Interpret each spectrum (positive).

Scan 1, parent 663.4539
551.390 (3), 552.380 (11), 607.524 (16), 608.437 (100, C39H61O3P+•), 609.150 (2)
Likely Tris(2,4-di-tert-butylphenyl)phosphate, CC(C)(C)c1ccc(OP(=O)(Oc2ccc(C(C)(C)C)cc2C(C)(C)C)Oc2ccc(C(C)(C)C)cc2C(C)(C)C)c(C(C)(C)C)c1 (C42H63O4P, [M+H]+). Likely class: Organic phosphoric acids and derivatives. This scan alone may not settle the call. Confidence 0.77. RT 21.3 min.
Candidates for C42H63O4P [M+H]+, with the chance of each: Tris(2,4-di-tert-butylphenyl)phosphate, CC(C)(C)c1ccc(OP(=O)(Oc2ccc(C(C)(C)C)cc2C(C)(C)C)Oc2ccc(C(C)(C)C)cc2C(C)(C)C)c(C(C)(C)C)c1: 0.77 | not listed: 0.23

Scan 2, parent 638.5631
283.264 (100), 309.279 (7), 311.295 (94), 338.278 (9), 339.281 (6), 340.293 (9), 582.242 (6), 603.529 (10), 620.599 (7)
Reads as inorganic or metal-containing ion. This scan alone may not settle the call. Confidence 0.78. RT 22.5 min.

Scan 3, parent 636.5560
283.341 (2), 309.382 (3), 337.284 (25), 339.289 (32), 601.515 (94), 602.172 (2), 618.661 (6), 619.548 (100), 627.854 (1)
Ion formula probably C39H74NO5+. RT 22.6 min.

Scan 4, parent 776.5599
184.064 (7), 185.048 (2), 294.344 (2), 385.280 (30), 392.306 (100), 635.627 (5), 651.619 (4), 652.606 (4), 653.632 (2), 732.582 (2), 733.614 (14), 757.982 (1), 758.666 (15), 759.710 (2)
Ion formula probably C45H79NO7P+. Likely class: Glycerophospholipids. Confidence 0.87. RT 21.7 min.

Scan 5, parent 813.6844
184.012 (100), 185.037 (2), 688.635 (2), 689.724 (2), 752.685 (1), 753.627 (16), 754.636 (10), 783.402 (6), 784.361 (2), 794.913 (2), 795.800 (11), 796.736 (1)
Ion formula C47H94N2O6P+; adduct and structure open. This scan alone may not settle the call. RT 22.8 min.

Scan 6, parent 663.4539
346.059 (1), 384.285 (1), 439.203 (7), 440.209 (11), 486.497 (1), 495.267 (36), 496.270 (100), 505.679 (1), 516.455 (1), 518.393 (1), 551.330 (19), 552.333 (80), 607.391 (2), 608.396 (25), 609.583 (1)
Likely Tris(2,4-di-tert-butylphenyl)phosphate, CC(C)(C)c1ccc(OP(=O)(Oc2ccc(C(C)(C)C)cc2C(C)(C)C)Oc2ccc(C(C)(C)C)cc2C(C)(C)C)c(C(C)(C)C)c1 (C42H63O4P, [M+H]+). RT 21.3 min.

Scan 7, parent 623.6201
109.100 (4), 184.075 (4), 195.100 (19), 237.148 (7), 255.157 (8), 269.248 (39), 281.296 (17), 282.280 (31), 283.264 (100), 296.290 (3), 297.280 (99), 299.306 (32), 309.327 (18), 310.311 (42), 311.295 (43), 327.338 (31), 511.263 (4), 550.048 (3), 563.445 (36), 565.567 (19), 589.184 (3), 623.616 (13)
Reads as inorganic or metal-containing ion. This scan alone may not settle the call. Confidence 0.78. RT 22.8 min.

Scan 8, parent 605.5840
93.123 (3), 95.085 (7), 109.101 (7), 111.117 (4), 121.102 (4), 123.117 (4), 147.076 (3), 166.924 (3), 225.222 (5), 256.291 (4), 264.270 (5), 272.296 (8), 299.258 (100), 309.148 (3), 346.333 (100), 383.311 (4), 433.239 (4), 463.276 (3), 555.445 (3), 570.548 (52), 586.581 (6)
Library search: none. No confident formula. Neutral losses: H2O + NH3 to 570.548. By mass alone: 109.101 C8H13+, 95.085 C7H11+. RT 22.7 min.

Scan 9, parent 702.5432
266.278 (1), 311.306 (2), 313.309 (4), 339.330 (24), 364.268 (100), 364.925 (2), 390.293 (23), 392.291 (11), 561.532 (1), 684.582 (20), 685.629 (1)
Ion formula probably C39H77NO7P+. RT 21.8 min.

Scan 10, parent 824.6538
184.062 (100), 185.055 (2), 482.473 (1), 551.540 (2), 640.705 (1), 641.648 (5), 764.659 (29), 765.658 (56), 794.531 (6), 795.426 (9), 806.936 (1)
Ion formula probably C48H91NO7P+. This scan alone may not settle the call. RT 22.4 min.

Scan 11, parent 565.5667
281.296 (23, C18H37N2+), 282.280 (98, C18H36NO+), 299.306 (34, C18H39N2O+), 309.327 (23, C20H41N2+), 310.311 (100, C20H40NO+), 327.337 (34, C20H43N2O+), 565.566 (2, precursor)
[M+H]+ of C36H72N2O2; probably N-[2-(hexadecanoylamino)ethyl]octadecanamide, CCCCCCCCCCCCCCCCCC(=O)NCCNC(=O)CCCCCCCCCCCCCCC or a near isomer. Likely class: Fatty Acyls. Confidence 0.73. RT 22.8 min.
Candidates for C36H72N2O2 [M+H]+, with the chance of each: N-[2-(hexadecanoylamino)ethyl]octadecanamide, CCCCCCCCCCCCCCCCCC(=O)NCCNC(=O)CCCCCCCCCCCCCCC: 0.73 | not listed: 0.27

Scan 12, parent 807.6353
146.982 (11, C2H5NaO4P+), 184.074 (1), 584.578 (3), 602.588 (2), 624.570 (100), 625.575 (2), 748.563 (31, C42H80NNaO6P+ loss of C3H9N), 807.639 (3, precursor)
A weak lead: SM 40:2;O2, C45H89N2O6P, [M+Na]+. Confidence 0.51. RT 22.4 min.

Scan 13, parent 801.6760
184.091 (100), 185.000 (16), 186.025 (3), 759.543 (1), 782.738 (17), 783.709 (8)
Ion formula probably C46H92N2O6P+. The selected precursor is its M+2 isotope peak. RT 22.8 min.

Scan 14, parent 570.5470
93.070 (3, C7H9+), 95.085 (23, C7H11+), 96.092 (3), 97.101 (5, C7H13+), 107.086 (3, C8H11+), 109.101 (14, C8H13+), 111.117 (4, C8H15+), 121.101 (10, C9H13+), 123.117 (8, C9H15+), 135.117 (12, C10H15+), 137.133 (4, C10H17+), 139.112 (2, C9H15O+), 149.133 (6, C11H17+), 151.149 (2, C11H19+), 158.192 (2), 172.208 (2), 207.211 (2, C15H27+), 225.222 (15, C15H29O+), 254.286 (8), 272.297 (15), 299.259 (2, C18H35O3+), 570.548 (100, precursor)
Ion formula probably C35H72NO4+. This scan alone may not settle the call. Confidence 0.78. RT 22.7 min.

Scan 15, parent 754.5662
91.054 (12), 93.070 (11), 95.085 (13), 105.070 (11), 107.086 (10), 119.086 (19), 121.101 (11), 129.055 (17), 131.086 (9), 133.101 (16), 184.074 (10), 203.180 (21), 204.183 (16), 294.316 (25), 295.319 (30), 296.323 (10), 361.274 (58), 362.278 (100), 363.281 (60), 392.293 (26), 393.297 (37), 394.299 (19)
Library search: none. No confident formula. By mass alone: 133.101 C10H13+, 131.086 C10H11+, 129.055 C6H9O3+, 121.101 C9H13+, 119.086 C9H11+, 107.086 C8H11+, 105.070 C8H9+, 95.085 C7H11+, 93.070 C7H9+, 91.054 C7H7+. RT 21.9 min.

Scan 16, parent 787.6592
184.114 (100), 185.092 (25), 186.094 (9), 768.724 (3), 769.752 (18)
Ion formula probably C45H90N2O6P+. The selected precursor is its M+2 isotope peak. RT 22.2 min.

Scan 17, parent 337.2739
93.070 (3, C7H9+), 95.085 (14, C7H11+), 97.065 (1, C6H9O+), 97.101 (5, C7H13+), 107.086 (4, C8H11+), 109.101 (10, C8H13+), 111.117 (2, C8H15+), 119.086 (2, C9H11+), 121.101 (6, C9H13+), 123.117 (7, C9H15+), 133.101 (4, C10H13+), 135.117 (4, C10H15+), 137.133 (4, C10H17+), 147.117 (4, C11H15+), 149.133 (3, C11H17+), 151.148 (2, C11H19+), 161.133 (4, C12H17+), 163.148 (3, C12H19+), 175.148 (3, C13H19+), 245.227 (5, C18H29+ loss of C3H8O3), 263.237 (11, C18H31O+ loss of C3H6O2), 337.274 (100, precursor)
A weak lead: MG 18:2, C21H38O4, [M+H-H2O]+. Confidence 0.65. RT 22.5 min.

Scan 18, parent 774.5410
95.085 (2), 97.065 (2), 120.966 (20), 121.101 (2), 125.000 (3), 145.998 (5, C2H6NNaO3P+), 164.009 (29, C2H8NNaO4P+), 176.993 (2), 184.074 (100), 185.077 (19), 186.078 (6), 307.300 (12, C21H39O+), 414.275 (3), 445.270 (4), 463.223 (18, C23H37NaO6P+), 611.541 (6), 633.523 (35), 634.528 (2), 651.534 (4), 731.500 (43, C41H73NaO7P+ loss of C2H5N), 732.506 (3), 774.542 (4, precursor)
Ion formula probably C43H78NNaO7P+. Likely class: Glycerophospholipids. This scan alone may not settle the call. Confidence 0.76. RT 21.9 min.

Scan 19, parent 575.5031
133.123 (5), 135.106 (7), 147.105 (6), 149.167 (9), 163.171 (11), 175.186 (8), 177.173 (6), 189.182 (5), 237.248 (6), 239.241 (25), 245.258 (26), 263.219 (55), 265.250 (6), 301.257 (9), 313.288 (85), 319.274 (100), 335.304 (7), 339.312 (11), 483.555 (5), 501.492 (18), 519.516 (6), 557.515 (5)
Ion formula probably C37H67O4+. This scan alone may not settle the call. RT 22.4 min.

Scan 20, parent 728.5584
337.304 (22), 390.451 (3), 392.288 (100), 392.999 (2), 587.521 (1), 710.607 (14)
Ion formula probably C41H79NO7P+. Much of the strong signal is not assigned to this ion. RT 22.1 min.

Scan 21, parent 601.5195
93.070 (11, C7H9+), 95.086 (43, C7H11+), 97.101 (14, C7H13+), 107.086 (11, C8H11+), 109.101 (30, C8H13+), 111.117 (7, C8H15+), 121.102 (24, C9H13+), 123.117 (19, C9H15+), 133.102 (8, C10H13+), 135.117 (23, C10H15+), 137.133 (10, C10H17+), 147.117 (7, C11H15+), 149.133 (14, C11H17+), 161.133 (7, C12H17+), 163.149 (9, C12H19+), 245.227 (7, C18H29+), 247.243 (7, C18H31+), 263.238 (20, C18H31O+), 265.253 (12, C18H33O+), 527.484 (11, C36H63O2+ loss of C3H6O2), 545.495 (17, C36H65O3+ loss of C3H4O), 601.521 (100, precursor)
Ion formula probably C39H69O4+. Confidence 0.85. RT 22.5 min.

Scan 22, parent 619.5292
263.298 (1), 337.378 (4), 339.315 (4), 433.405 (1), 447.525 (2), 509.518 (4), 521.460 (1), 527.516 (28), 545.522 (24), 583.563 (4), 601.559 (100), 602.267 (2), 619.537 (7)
Reads as inorganic or metal-containing ion. Confidence 0.80. RT 22.5 min.

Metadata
MS platform: LTQ Velos ETD
Study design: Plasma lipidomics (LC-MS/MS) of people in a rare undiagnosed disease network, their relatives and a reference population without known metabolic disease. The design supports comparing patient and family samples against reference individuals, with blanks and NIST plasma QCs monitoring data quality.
Method: LC-MS/MS lipidomics positive mode
Run type: pooled QC
Dataset: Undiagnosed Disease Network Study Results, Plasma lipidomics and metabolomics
